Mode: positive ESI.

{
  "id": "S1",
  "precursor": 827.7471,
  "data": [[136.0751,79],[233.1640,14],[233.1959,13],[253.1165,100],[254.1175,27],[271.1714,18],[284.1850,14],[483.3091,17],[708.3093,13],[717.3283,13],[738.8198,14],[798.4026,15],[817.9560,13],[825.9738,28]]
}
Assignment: Low-mass fragments fit 136.0751 C8H10NO+. Commonly read as 136.0751 (tyrosine immonium), though other structures fit. RT 345 s.

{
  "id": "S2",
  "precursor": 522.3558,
  "data": [[109.0987,11],[122.0243,9],[155.0135,9],[179.1017,7],[184.0729,100],[191.1765,8],[209.1912,9],[247.2362,7],[339.2899,46,"C24H37N+•"],[353.1113,7],[353.3203,8],[370.2769,8],[421.3030,7],[522.3510,14,"C26H53NO7P+ precursor"]]
}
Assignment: Ion formula C26H53NO7P+; adduct and structure open. This scan alone may not settle the call. Estimated probability 0.98. RT 426 s.

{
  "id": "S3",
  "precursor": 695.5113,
  "data": [[135.1138,6],[146.9806,15],[166.1676,7],[184.0713,91],[188.1501,7],[490.4565,7],[512.4414,100,"C34H58NO2+"],[513.4447,31],[514.4672,10],[636.4362,63,"C36H63NO6P+ (loss of C3H9N)"],[637.4429,31,"C36H64NO6P+•"],[638.4493,6,"C36H65NO6P+ (loss of C3H7N)"],[692.5459,9],[695.5150,20,"C39H72N2O6P+ precursor"]]
}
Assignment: A weak lead: SM 34:5;O2, C39H71N2O6P, [M+H]+. Estimated probability 0.58. RT 542 s.

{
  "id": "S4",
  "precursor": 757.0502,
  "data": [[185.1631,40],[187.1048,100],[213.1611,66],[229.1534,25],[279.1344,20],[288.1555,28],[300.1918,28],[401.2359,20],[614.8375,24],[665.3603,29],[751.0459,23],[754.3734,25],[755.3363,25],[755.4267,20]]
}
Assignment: No confident match or formula. RT 228 s.

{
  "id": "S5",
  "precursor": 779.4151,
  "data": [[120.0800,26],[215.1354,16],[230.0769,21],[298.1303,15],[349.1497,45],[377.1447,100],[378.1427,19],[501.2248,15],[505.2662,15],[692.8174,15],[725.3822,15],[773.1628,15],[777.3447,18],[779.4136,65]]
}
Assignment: Precursor loses 3 H2O to 725.3822. Low-mass fragments fit 120.0800 C8H10N+. Commonly read as 120.0800 (phenylalanine immonium), though other structures fit. RT 253 s.

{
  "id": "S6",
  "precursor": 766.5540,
  "data": [[164.0052,15],[184.0724,100],[279.2699,13],[561.5274,10],[563.5333,7],[605.5457,8,"C39H73O4+"],[625.5133,8,"C34H74O7P+"],[627.5279,12],[629.5599,13,"C38H78O4P+"],[705.4891,9],[707.4956,35],[708.5135,7,"C37H75NO9P+ (loss of C3H6O)"],[709.5160,15],[723.4920,17]]
}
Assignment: Tentative composition C40H81NO10P+. This scan alone may not settle the call. Estimated probability 0.70. RT 727 s.

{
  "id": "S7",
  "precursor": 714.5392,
  "data": [[132.1154,11],[184.0738,100],[215.0240,10],[337.2701,31,"C19H38NaO3+"],[338.2805,19],[339.2848,12,"C19H40NaO3+"],[368.2041,16],[378.2712,18],[452.3181,16],[575.5001,10,"C37H67O4+"],[577.5209,68],[578.5319,12],[655.4507,10],[714.5349,11,"C38H78NNaO7P+ precursor"]]
}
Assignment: Tentative composition C38H78NNaO7P+. Estimated probability 0.50. RT 624 s.

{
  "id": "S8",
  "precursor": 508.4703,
  "data": [[85.0314,12],[97.0972,9],[133.0906,8],[151.0346,9],[168.0574,8],[253.1187,8],[262.2512,100,"C18H32N+"],[263.2535,17],[276.1632,11],[280.2608,14,"C18H34NO+"],[325.0972,10],[361.2704,8],[464.3477,8],[505.3888,9]]
}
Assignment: Probably Cer 32:2;O2, C32H61NO3, as [M+H]+. Estimated probability 0.74. RT 632 s.

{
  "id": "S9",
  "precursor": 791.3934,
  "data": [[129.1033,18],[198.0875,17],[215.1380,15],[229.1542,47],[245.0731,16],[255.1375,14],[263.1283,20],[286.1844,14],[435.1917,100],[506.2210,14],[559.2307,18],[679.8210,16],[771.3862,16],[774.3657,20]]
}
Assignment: Precursor loses NH3 to 774.3657, HF to 771.3862. RT 201 s.

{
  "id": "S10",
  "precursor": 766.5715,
  "data": [[175.1511,2],[184.0721,100],[185.0759,15],[186.0766,8],[330.2701,2],[341.3039,11,"C21H41O3+"],[577.5333,3],[625.5233,3],[627.5329,18,"C41H71O4+"],[628.5293,6],[708.5092,3],[709.5159,4],[762.5881,8],[766.5662,6,"C44H81NO7P+ precursor"]]
}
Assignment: Tentative composition C44H81NO7P+. Class: Glycerophospholipids. Estimated probability 0.89. RT 481 s.

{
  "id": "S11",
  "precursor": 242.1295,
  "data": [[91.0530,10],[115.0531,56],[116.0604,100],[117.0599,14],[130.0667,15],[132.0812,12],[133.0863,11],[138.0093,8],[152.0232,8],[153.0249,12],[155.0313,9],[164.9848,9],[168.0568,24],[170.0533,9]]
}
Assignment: Low-mass fragments fit 115.0531 C9H7+, 91.0530 C7H7+. RT 324 s.

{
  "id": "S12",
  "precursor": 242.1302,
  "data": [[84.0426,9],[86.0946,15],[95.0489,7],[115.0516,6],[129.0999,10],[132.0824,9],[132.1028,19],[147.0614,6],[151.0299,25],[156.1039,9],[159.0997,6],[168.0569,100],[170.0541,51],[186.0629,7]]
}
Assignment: [M+H]+ of C13H20ClNO; best candidate, uncertain: threo-Dihydrobupropion, CC(NC(C)(C)C)C(O)c1cccc(Cl)c1. Some main peaks are unassigned, so the spectrum may be mixed. RT 168 s.

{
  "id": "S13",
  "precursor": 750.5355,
  "data": [[119.0829,15],[120.9648,23],[146.9819,18,"C2H5NaO4P+"],[184.0725,100],[308.3025,16],[361.2737,56,"C26H35N+•"],[389.3122,19],[549.4991,17],[571.4695,16,"C37H63O4+"],[611.5345,27,"C39H72NaO3+"],[695.4595,28],[705.4840,21],[707.4907,39],[748.5389,16]]
}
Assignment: Tentative composition C41H78NNaO7P+. This ion alone may not settle the call. Estimated probability 0.83. RT 721 s.

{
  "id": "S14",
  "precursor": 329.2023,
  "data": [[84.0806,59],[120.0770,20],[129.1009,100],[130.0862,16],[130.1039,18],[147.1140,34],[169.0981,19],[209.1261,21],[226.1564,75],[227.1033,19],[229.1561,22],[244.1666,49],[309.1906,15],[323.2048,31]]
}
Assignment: Low-mass fragments fit 84.0806 C5H10N+. Commonly read as 84.0806 (lysine or pipecolate immonium), though other structures fit. RT 158 s.

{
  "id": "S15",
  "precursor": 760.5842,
  "data": [[146.9834,4,"C4H4O4P+"],[184.0731,100],[185.0800,5,"C9H13O4+"],[239.2378,3],[308.2925,3],[359.0262,2],[464.2091,2],[645.4426,4,"C35H66O8P+"],[670.4957,3],[705.4796,3],[757.0195,4],[757.5712,15],[758.5681,13],[760.5861,5,"C42H83NO8P+ precursor"]]
}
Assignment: Ion C42H83NO8P+, likely [M+H]+ of C42H82NO8P; structure open. Class: Glycerophospholipids. Estimated probability 0.90. RT 718 s.

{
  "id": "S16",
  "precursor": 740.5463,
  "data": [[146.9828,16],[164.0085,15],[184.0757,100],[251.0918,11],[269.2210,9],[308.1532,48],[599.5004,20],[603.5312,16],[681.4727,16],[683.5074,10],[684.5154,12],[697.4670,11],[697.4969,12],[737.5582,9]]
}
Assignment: Precursor loses C3H9N to 681.4727. RT 682 s.

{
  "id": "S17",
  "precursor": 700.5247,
  "data": [[97.1014,3],[161.1323,3],[184.0727,100],[185.0759,7],[186.0796,2],[279.2615,3],[280.2702,3],[337.2708,21,"C21H37O3+"],[338.2830,3],[339.2915,11,"C24H37N+•"],[364.2587,4,"C18H39NO4P+"],[390.2720,2],[560.5208,2],[562.5265,2]]
}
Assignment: Tentative composition C39H75NO7P+. Estimated probability 0.84. RT 484 s.

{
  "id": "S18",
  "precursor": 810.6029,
  "data": [[93.0707,4],[124.9984,4],[146.9810,5],[184.0719,100],[186.0899,3],[207.9966,15],[301.1377,3],[337.2721,9,"C21H37O3+"],[518.4592,3],[580.7886,3],[625.5101,3],[627.5349,4],[750.5064,3],[808.5770,11]]
}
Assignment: Ion C46H85NO8P+, likely [M+H]+ of C46H84NO8P; structure open. Estimated probability 0.88. RT 457 s.

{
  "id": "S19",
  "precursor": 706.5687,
  "data": [[86.0939,4],[110.1006,3],[184.0744,100],[185.0775,12],[196.1026,3],[308.3052,3],[323.1128,3],[339.2939,15],[340.2974,7],[364.2596,5,"C18H39NO4P+"],[379.7422,3],[551.3448,3],[563.5367,3],[703.5643,3]]
}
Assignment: Tentative composition C39H81NO7P+. Estimated probability 0.66. RT 646 s.

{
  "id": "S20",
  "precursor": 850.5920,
  "data": [[104.1045,10],[184.0696,24],[240.1020,10],[326.2372,11],[427.2627,10],[444.1971,10],[471.2832,30,"C25H44O6P+"],[528.3381,10],[530.3571,100,"C28H53NO6P+"],[531.3636,45],[575.3455,10,"C33H52O6P+"],[654.2889,10],[807.9988,58],[808.9932,24]]
}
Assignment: Probably PC 40:6;O, C48H84NO9P, as [M+H]+. Estimated probability 0.74. RT 423 s.

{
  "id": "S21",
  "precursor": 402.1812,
  "data": [[110.0944,16],[219.0558,21,"C11H8FN2O2+"],[231.0920,23,"C13H12FN2O+"],[234.0798,18],[245.0722,21],[246.0797,22],[247.0847,17],[260.0579,23,"C13H9FN2O3+•"],[261.1019,54,"C14H14FN2O2+"],[305.0936,23,"C18H12FN3O+•"],[358.1911,40,"C20H25FN3O2+ (loss of CO2)"],[364.1639,20],[384.1720,59],[402.1809,100,"C21H25FN3O4+ precursor"]]
}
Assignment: [M+H]+ of C21H24FN3O4; best candidate, uncertain: moxifloxacin, COc1c(N2CC3CCCNC3C2)c(F)cc2c(=O)c(C(=O)O)cn(C3CC3)c12. Estimated probability 0.66. RT 229 s.
Candidates for C21H24FN3O4 [M+H]+, with the chance of each: moxifloxacin, COc1c(N2CC3CCCNC3C2)c(F)cc2c(=O)c(C(=O)O)cn(C3CC3)c12: 0.66; COc1c(N2CCC(=CCN)CC2)c(F)cc2c(=O)c(C(=O)O)cn(C3CC3)c12: 0.05; COc1c(N2CCC3CC(N)C3C2)c(F)cc2c(=O)c(C(=O)O)cn(C3CC3)c12: 0.04; COc1c(N2CC3C(N)CC3(C)C2)c(F)cc2c(=O)c(C(=O)O)cn(C3CC3)c12: 0.04; COc1cc2c(=O)c(C(=O)O)cn(C3CC3)c2c(F)c1N1CC2CCCNC2C1: 0.03; not listed: 0.18

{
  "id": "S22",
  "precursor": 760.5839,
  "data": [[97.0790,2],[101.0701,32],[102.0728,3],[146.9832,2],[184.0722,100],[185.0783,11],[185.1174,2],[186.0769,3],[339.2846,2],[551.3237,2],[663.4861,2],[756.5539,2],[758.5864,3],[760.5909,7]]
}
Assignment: Probably PC 34:1, C42H82NO8P, as [M+H]+. This scan alone may not settle the call. Estimated probability 0.70. RT 782 s.

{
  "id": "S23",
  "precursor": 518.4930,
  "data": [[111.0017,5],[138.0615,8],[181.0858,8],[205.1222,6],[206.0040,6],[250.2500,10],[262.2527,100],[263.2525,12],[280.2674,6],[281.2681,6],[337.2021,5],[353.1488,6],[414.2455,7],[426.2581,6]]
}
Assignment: Ion formula C34H64NO2+; adduct and structure open. This scan alone may not settle the call. RT 686 s.

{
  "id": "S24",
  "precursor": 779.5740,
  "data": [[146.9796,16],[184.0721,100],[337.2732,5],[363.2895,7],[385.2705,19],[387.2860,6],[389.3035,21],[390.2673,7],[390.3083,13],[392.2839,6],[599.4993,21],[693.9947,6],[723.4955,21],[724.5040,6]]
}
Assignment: Tentative composition C45H81NO7P+. The selected precursor is its M+1 isotope peak. Estimated probability 0.66. RT 634 s.

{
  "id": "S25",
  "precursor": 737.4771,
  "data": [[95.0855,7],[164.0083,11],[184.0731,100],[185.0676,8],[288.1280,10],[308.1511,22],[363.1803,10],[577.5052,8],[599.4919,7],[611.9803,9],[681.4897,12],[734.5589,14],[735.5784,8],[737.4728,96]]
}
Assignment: Low-mass fragments fit 95.0855 C7H11+. RT 678 s.

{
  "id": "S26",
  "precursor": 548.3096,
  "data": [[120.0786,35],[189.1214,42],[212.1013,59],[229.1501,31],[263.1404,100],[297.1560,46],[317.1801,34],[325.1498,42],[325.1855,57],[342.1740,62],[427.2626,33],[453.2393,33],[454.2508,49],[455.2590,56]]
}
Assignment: Not annotated. RT 235 s.

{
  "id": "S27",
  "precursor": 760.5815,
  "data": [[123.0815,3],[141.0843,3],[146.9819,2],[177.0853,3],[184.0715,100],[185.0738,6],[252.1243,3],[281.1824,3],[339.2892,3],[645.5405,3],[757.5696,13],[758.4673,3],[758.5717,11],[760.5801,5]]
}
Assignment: Ion C42H83NO8P+, likely [M+H]+ of C42H82NO8P; structure open. This scan alone may not settle the call. Estimated probability 0.83. RT 751 s.

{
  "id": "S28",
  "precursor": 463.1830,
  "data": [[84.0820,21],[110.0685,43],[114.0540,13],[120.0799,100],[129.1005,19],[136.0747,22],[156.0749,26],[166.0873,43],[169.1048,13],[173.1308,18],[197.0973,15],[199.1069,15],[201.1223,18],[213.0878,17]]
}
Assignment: Low-mass fragments fit 173.1308 C13H17+, 136.0747 C8H10NO+, 120.0799 C8H10N+, 114.0540 C5H8NO2+. Commonly read as 136.0747 (tyrosine immonium), 120.0799 (phenylalanine immonium), though other structures fit. RT 202 s.

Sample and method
Sample origin: Homo sapiens
Mass spectrometer: maXis
Study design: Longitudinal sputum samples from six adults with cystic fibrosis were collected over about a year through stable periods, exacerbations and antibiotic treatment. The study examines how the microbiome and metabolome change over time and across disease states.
Extract: ethyl acetate and methanol
Material: sputum
Method: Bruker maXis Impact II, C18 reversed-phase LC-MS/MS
Clinical group: cystic fibrosis
Project: Longitudinal CF Sputum Samples
Keywords: Cystic Fibrosis
